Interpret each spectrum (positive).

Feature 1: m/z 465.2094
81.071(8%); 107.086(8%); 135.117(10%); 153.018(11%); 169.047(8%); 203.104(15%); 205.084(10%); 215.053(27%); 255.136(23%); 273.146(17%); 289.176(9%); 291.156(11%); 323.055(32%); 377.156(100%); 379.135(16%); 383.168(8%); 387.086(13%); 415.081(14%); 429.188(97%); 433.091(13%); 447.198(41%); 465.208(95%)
C22H34NaO9+; most likely C22H34O9 as [M+Na]+. No structure assigned. Confidence 0.89. RT 4.6 min.
Annotated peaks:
  465.208 C22H34NaO9+ (precursor)
  447.198 C22H32NaO8+ loss of H2O
  383.168 C17H28NaO8+ loss of C5H6O
  377.156 C18H26NaO7+ loss of C4H8O2
  291.156 C15H24NaO4+ loss of C7H10O5
  273.146 C15H22NaO3+ loss of C7H12O6
  255.136 C15H20NaO2+
  215.053 C7H12NaO6+
  205.084 C10H14NaO3+
  203.104 C11H16NaO2+
  169.047 C6H10NaO4+
  153.018 C7H5O4+
  135.117 C10H15+
  107.086 C8H11+
  81.071 C6H9+

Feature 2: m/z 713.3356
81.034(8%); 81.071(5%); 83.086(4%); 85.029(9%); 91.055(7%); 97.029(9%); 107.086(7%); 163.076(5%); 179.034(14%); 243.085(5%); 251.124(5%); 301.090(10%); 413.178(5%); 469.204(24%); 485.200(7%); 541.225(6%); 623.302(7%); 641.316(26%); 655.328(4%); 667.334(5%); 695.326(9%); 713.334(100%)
C33H54NaO15+; most likely C33H54O15 as [M+Na]+. No structure assigned. This ion alone may not settle the call. Confidence 0.79. RT 4.3 min.
Annotated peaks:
  713.334 C33H54NaO15+ (precursor)
  695.326 C33H52NaO14+ loss of H2O
  541.225 C24H38NaO12+ loss of C9H16O3
  485.200 C21H34NaO11+
  469.204 C21H34NaO10+
  413.178 C18H30NaO9+
  301.090 C11H18NaO8+
  243.085 C9H16NaO6+
  179.034 C9H7O4+
  163.076 C10H11O2+
  107.086 C8H11+
  97.029 C5H5O2+
  91.055 C7H7+
  85.029 C4H5O2+
  83.086 C6H11+
  81.071 C6H9+
  81.034 C5H5O+

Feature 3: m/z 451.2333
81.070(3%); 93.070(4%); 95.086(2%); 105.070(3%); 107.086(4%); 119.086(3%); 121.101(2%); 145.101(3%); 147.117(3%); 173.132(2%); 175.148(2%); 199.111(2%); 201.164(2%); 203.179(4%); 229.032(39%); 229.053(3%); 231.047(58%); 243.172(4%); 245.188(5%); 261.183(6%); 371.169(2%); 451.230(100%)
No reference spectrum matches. Formula: undetermined. Low-mass fragments fit 147.117 C11H15+, 145.101 C11H13+, 107.086 C8H11+, 93.070 C7H9+, 81.070 C6H9+. RT 4.4 min.

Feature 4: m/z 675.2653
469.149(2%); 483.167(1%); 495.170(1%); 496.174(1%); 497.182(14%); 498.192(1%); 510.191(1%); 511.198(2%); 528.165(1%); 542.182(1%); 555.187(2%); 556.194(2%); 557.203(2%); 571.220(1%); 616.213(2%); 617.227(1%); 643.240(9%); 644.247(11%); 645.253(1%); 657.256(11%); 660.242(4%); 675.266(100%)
Tentative composition C35H39N4O10+. Class: Tetrapyrroles and derivatives. A better scan would help confirm this. Confidence 0.72. RT 4.4 min.
Annotated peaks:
  675.266 C35H39N4O10+ (precursor)
  660.242 C34H36N4O10+•
  657.256 C35H37N4O9+ loss of H2O
  644.247 C34H36N4O9+•
  643.240 C34H35N4O9+ loss of CH4O
  571.220 C31H31N4O7+ loss of C4H8O3
  557.203 C30H29N4O7+ loss of C5H10O3
  556.194 C27H30N3O10+ loss of C8H9N
  555.187 C30H27N4O7+ loss of C5H12O3
  542.182 C31H28NO8+ loss of C4H11N3O2
  528.165 C30H26NO8+ loss of C5H13N3O2
  510.191 C31H28NO6+ loss of C4H11N3O4
  495.170 C33H23N2O3+ loss of C2H16N2O7
  469.149 C25H25O9+

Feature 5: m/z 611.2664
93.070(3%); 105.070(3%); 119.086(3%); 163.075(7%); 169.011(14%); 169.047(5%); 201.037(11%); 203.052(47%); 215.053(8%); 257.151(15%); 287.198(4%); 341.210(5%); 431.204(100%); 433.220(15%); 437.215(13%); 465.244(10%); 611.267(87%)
Tentative composition C28H44NaO13+. Confidence 0.70. RT 4.4 min.
Annotated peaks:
  611.267 C28H44NaO13+ (precursor)
  437.215 C21H34NaO8+ loss of C7H10O5
  433.220 C22H34NaO7+ loss of C6H10O6
  431.204 C22H32NaO7+ loss of C6H12O6
  341.210 C20H30NaO3+
  287.198 C17H28NaO2+
  257.151 C15H22NaO2+
  215.053 C7H12NaO6+
  203.052 C6H12NaO6+
  201.037 C6H10NaO6+
  169.047 C6H10NaO4+
  169.011 C5H6NaO5+
  163.075 C10H11O2+

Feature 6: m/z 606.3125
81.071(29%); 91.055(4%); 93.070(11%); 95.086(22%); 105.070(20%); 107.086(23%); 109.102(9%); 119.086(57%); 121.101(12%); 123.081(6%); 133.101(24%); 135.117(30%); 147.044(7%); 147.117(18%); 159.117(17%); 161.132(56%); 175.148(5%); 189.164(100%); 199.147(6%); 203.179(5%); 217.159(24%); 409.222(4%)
Tentative composition C28H48NO13+. Confidence 0.50. RT 4.3 min.
Annotated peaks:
  409.222 C22H33O7+ loss of C6H15NO6
  217.159 C15H21O+
  203.179 C15H23+
  199.147 C15H19+
  189.164 C14H21+
  175.148 C13H19+
  161.132 C12H17+
  159.117 C12H15+
  147.117 C11H15+
  147.044 C9H7O2+
  135.117 C10H15+
  133.101 C10H13+
  123.081 C8H11O+
  121.101 C9H13+
  119.086 C9H11+
  109.102 C8H13+
  107.086 C8H11+
  105.070 C8H9+
  95.086 C7H11+
  93.070 C7H9+
  91.055 C7H7+
  81.071 C6H9+

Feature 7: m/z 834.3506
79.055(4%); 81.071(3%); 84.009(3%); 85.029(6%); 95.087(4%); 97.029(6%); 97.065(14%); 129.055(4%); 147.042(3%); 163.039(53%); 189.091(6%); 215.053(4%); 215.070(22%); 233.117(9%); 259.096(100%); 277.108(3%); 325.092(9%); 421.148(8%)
Tentative composition C41H56NO17+. Confidence 0.66. RT 4.5 min.
Annotated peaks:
  325.092 C15H17O8+
  259.096 C15H15O4+
  233.117 C14H17O3+
  215.070 C13H11O3+
  189.091 C12H13O2+
  163.039 C9H7O3+
  129.055 C6H9O3+
  97.065 C6H9O+
  97.029 C5H5O2+
  85.029 C4H5O2+

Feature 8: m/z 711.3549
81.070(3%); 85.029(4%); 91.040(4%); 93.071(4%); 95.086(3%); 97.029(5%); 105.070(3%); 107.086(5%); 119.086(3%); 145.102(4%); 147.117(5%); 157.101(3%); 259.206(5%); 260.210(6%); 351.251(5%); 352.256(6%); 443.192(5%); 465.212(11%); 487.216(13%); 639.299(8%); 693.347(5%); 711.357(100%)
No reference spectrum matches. Formula: undetermined. Losses from the precursor: H2O to 693.347. Low-mass fragments fit 157.101 C12H13+, 147.117 C11H15+, 145.102 C11H13+, 119.086 C9H11+, 105.070 C8H9+. RT 4.4 min.

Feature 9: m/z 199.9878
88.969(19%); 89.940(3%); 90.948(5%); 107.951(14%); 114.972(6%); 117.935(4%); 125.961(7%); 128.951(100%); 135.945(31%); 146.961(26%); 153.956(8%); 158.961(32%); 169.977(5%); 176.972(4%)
Reads as inorganic or metal-containing ion. Confidence 0.80. RT 4.5 min.

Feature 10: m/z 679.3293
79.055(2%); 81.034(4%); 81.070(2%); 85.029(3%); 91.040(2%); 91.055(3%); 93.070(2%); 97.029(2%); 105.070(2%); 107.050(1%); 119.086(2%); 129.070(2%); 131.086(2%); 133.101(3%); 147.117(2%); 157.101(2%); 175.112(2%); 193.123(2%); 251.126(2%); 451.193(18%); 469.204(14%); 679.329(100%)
Tentative composition C33H52NaO13+. Confidence 0.59. RT 4.6 min.
Annotated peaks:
  679.329 C33H52NaO13+ (precursor)
  469.204 C21H34NaO10+
  451.193 C21H32NaO9+
  251.126 C12H20NaO4+
  193.123 C12H17O2+
  175.112 C12H15O+
  157.101 C12H13+
  147.117 C11H15+
  133.101 C10H13+
  131.086 C10H11+
  129.070 C10H9+
  119.086 C9H11+
  107.050 C7H7O+
  105.070 C8H9+
  97.029 C5H5O2+
  93.070 C7H9+
  91.055 C7H7+
  91.040 C3H7O3+
  85.029 C4H5O2+
  81.070 C6H9+
  81.034 C5H5O+
  79.055 C6H7+

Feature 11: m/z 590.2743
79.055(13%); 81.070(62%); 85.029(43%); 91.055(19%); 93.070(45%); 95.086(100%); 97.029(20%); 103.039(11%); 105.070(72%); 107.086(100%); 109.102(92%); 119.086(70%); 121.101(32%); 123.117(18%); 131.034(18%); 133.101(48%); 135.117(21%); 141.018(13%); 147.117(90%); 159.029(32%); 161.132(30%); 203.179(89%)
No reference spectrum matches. Ranked ion formulas (unconfirmed): C34H40NO8+, score 0.70. Under C34H40NO8+: fragments: 203.179 C15H23+, 161.132 C12H17+, 159.029 C6H7O5+, 147.117 C11H15+, 141.018 C6H5O4+, 135.117 C10H15+, 133.101 C10H13+, 131.034 C5H7O4+, 123.117 C9H15+, 121.101 C9H13+, 119.086 C9H11+, 109.102 C8H13+, 107.086 C8H11+, 105.070 C8H9+, 103.039 C4H7O3+, 97.029 C5H5O2+, 95.086 C7H11+, 93.070 C7H9+, 91.055 C7H7+, 85.029 C4H5O2+, 81.070 C6H9+, 79.055 C6H7+. RT 4.4 min.

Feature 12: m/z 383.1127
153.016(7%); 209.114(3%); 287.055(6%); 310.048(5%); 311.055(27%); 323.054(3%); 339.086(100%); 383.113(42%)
Tentative composition C21H19O7+. Confidence 0.61. RT 4.5 min.
Annotated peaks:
  383.113 C21H19O7+ (precursor)
  339.086 C19H15O6+ loss of C2H4O
  311.055 C17H11O6+ loss of C4H8O
  287.055 C15H11O6+ loss of C6H8O

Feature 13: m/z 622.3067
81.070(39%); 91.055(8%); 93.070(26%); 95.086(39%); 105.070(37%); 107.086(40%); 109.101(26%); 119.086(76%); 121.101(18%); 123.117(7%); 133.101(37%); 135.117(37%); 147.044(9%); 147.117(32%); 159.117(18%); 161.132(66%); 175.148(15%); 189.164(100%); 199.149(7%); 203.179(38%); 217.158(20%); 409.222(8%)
Tentative composition C28H48NO14+. Confidence 0.58. RT 4.3 min.
Annotated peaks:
  409.222 C22H33O7+
  217.158 C15H21O+
  203.179 C15H23+
  199.149 C15H19+
  189.164 C14H21+
  175.148 C13H19+
  161.132 C12H17+
  159.117 C12H15+
  147.117 C11H15+
  147.044 C9H7O2+
  135.117 C10H15+
  133.101 C10H13+
  123.117 C9H15+
  121.101 C9H13+
  119.086 C9H11+
  109.101 C8H13+
  107.086 C8H11+
  105.070 C8H9+
  95.086 C7H11+
  93.070 C7H9+
  91.055 C7H7+
  81.070 C6H9+

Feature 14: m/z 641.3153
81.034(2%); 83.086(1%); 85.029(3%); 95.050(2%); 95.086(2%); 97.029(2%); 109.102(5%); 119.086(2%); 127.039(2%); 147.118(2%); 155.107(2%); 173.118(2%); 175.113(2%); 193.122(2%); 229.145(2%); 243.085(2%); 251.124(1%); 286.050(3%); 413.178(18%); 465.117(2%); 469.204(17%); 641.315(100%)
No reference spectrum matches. Formula: undetermined. Low-mass fragments fit 155.107 C9H15O2+, 127.039 C6H7O3+, 109.102 C8H13+. RT 4.3 min.

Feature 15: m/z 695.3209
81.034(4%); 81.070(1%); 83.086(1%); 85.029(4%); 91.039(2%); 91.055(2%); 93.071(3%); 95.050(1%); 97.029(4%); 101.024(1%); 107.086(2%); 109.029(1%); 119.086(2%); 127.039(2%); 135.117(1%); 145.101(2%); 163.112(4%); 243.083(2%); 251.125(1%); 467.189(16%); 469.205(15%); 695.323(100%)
Tentative composition C33H52NaO14+. Confidence 0.56. RT 4.4 min.
Annotated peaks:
  695.323 C33H52NaO14+ (precursor)
  469.205 C21H34NaO10+
  467.189 C21H32NaO10+
  251.125 C12H20NaO4+
  163.112 C11H15O+
  145.101 C11H13+
  135.117 C10H15+
  127.039 C6H7O3+
  119.086 C9H11+
  109.029 C6H5O2+
  107.086 C8H11+
  101.024 C4H5O3+
  97.029 C5H5O2+
  95.050 C6H7O+
  93.071 C7H9+
  91.055 C7H7+
  91.039 C3H7O3+
  85.029 C4H5O2+
  83.086 C6H11+
  81.070 C6H9+
  81.034 C5H5O+

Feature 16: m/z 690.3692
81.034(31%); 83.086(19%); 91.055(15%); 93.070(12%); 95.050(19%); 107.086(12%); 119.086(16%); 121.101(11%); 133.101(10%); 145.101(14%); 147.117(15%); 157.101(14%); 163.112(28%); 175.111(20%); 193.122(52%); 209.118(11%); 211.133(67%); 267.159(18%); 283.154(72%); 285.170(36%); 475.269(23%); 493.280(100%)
A weak lead: MGDG 24:5;O4, C33H52O14, [M+NH4]+. Confidence 0.51. RT 4.4 min.
Annotated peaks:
  493.280 C27H41O8+ loss of C6H15NO6
  285.170 C15H25O5+
  283.154 C15H23O5+
  267.159 C15H23O4+
  211.133 C12H19O3+
  209.118 C12H17O3+
  193.122 C12H17O2+
  175.111 C12H15O+
  163.112 C11H15O+
  157.101 C12H13+
  147.117 C11H15+
  145.101 C11H13+
  133.101 C10H13+
  121.101 C9H13+
  119.086 C9H11+
  107.086 C8H11+
  95.050 C6H7O+
  93.070 C7H9+
  91.055 C7H7+
  83.086 C6H11+
  81.034 C5H5O+

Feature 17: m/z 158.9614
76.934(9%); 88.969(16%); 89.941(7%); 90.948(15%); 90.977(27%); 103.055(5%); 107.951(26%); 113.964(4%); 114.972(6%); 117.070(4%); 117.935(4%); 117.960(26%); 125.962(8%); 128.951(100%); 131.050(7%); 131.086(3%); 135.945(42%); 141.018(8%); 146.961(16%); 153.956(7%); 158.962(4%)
Reads as inorganic or metal-containing ion. Confidence 0.80. RT 4.6 min.

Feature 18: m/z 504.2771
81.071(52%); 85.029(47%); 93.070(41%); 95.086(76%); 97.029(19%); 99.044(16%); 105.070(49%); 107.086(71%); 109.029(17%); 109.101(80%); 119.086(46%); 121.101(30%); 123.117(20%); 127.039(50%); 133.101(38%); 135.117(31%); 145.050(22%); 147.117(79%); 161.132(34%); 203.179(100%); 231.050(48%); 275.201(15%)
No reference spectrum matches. Ranked ion formulas (unconfirmed): C28H42NO5S+, score 0.42. Low-mass fragments fit 161.132 C12H17+, 147.117 C11H15+, 145.050 C6H9O4+, 135.117 C10H15+, 133.101 C10H13+, 127.039 C6H7O3+, 123.117 C9H15+, 121.101 C9H13+, 119.086 C9H11+, 109.101 C8H13+, 109.029 C6H5O2+, 107.086 C8H11+, 105.070 C8H9+, 99.044 C5H7O2+, 97.029 C5H5O2+, 95.086 C7H11+, 93.070 C7H9+, 85.029 C4H5O2+. RT 4.4 min.

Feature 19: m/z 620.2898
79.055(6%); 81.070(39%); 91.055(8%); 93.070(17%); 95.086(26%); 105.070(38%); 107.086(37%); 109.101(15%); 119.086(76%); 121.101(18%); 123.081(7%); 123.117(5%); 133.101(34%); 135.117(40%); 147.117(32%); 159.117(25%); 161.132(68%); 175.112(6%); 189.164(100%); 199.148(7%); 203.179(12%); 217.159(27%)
C28H46NO14+; most likely C28H42O14 as [M+NH4]+. No structure assigned. Confidence 0.85. RT 4.5 min.
Annotated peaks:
  217.159 C15H21O+
  203.179 C15H23+
  199.148 C15H19+
  189.164 C14H21+
  175.112 C12H15O+
  161.132 C12H17+
  159.117 C12H15+
  147.117 C11H15+
  135.117 C10H15+
  133.101 C10H13+
  123.117 C9H15+
  123.081 C8H11O+
  121.101 C9H13+
  119.086 C9H11+
  109.101 C8H13+
  107.086 C8H11+
  105.070 C8H9+
  95.086 C7H11+
  93.070 C7H9+
  91.055 C7H7+
  81.070 C6H9+
  79.055 C6H7+

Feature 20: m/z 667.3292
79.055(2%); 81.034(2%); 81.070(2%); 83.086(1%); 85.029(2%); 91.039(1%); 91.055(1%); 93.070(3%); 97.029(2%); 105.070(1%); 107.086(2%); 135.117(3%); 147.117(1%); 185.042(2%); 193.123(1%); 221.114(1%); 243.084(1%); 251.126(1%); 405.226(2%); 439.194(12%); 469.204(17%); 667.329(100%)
C32H52NaO13+; most likely C32H52O13 as [M+Na]+. No structure assigned. Confidence 0.80. RT 4.5 min.
Annotated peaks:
  667.329 C32H52NaO13+ (precursor)
  469.204 C21H34NaO10+ loss of C11H18O3
  439.194 C20H32NaO9+
  405.226 C21H34NaO6+
  251.126 C12H20NaO4+
  243.084 C9H16NaO6+
  221.114 C11H18NaO3+
  193.123 C12H17O2+
  185.042 C6H10NaO5+
  147.117 C11H15+
  135.117 C10H15+
  107.086 C8H11+
  105.070 C8H9+
  97.029 C5H5O2+
  93.070 C7H9+
  91.055 C7H7+
  91.039 C3H7O3+
  85.029 C4H5O2+
  83.086 C6H11+
  81.070 C6H9+
  81.034 C5H5O+
  79.055 C6H7+

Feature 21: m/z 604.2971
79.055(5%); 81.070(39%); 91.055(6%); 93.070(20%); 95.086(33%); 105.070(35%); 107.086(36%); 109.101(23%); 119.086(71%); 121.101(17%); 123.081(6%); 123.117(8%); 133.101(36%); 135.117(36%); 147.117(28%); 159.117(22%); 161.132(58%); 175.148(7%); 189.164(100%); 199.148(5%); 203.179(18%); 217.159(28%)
Tentative composition C28H46NO13+. This ion alone may not settle the call. Confidence 0.69. RT 4.6 min.
Annotated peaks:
  217.159 C15H21O+
  203.179 C15H23+
  199.148 C15H19+
  189.164 C14H21+
  175.148 C13H19+
  161.132 C12H17+
  159.117 C12H15+
  147.117 C11H15+
  135.117 C10H15+
  133.101 C10H13+
  123.117 C9H15+
  123.081 C8H11O+
  121.101 C9H13+
  119.086 C9H11+
  109.101 C8H13+
  107.086 C8H11+
  105.070 C8H9+
  95.086 C7H11+
  93.070 C7H9+
  91.055 C7H7+
  81.070 C6H9+
  79.055 C6H7+

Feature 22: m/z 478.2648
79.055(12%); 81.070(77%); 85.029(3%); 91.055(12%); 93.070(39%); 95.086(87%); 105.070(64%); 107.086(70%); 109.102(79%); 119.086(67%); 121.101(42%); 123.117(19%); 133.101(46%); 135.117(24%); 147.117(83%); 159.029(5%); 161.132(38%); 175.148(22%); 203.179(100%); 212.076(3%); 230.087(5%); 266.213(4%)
Tentative composition C22H40NO10+. Confidence 0.50. RT 4.5 min.
Annotated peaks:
  266.213 C16H28NO2+
  230.087 C6H16NO8+
  203.179 C15H23+
  175.148 C13H19+
  161.132 C12H17+
  159.029 C6H7O5+
  147.117 C11H15+
  135.117 C10H15+
  133.101 C10H13+
  123.117 C9H15+
  121.101 C9H13+
  119.086 C9H11+
  109.102 C8H13+
  107.086 C8H11+
  105.070 C8H9+
  95.086 C7H11+
  93.070 C7H9+
  91.055 C7H7+
  81.070 C6H9+
  79.055 C6H7+

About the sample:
Organism: Stachytarpheta cayennensis
Instrument: Q Exactive
Preparation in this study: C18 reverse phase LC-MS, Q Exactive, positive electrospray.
Run details: latitude and longitude as deposited: 21.63 N, 158.05 W; extract: methanol-water (4:1); material: plant; method: C18 reverse phase, positive mode, Q Exactive
Study: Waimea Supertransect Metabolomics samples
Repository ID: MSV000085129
